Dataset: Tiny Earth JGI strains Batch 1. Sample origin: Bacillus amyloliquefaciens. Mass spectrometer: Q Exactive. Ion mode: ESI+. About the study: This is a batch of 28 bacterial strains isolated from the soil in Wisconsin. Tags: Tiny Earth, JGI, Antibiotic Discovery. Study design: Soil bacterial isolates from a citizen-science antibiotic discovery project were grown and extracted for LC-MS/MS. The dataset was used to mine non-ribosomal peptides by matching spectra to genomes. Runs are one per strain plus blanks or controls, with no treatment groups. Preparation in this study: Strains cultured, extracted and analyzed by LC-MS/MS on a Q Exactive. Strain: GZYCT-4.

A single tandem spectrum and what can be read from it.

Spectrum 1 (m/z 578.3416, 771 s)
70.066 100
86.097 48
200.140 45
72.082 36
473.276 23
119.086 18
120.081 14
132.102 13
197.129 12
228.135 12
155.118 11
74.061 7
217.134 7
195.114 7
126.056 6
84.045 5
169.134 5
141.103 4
By mass alone: 169.134 C9H17N2O+, 155.118 C8H15N2O+, 132.102 C6H14NO2+, 126.056 C6H8NO2+, 120.081 C8H10N+, 119.086 C9H11+, 86.097 C5H12N+, 84.045 C4H6NO+. Often a marker: 86.097 (leucine or isoleucine immonium); isomers are possible. Formula: undetermined. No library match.
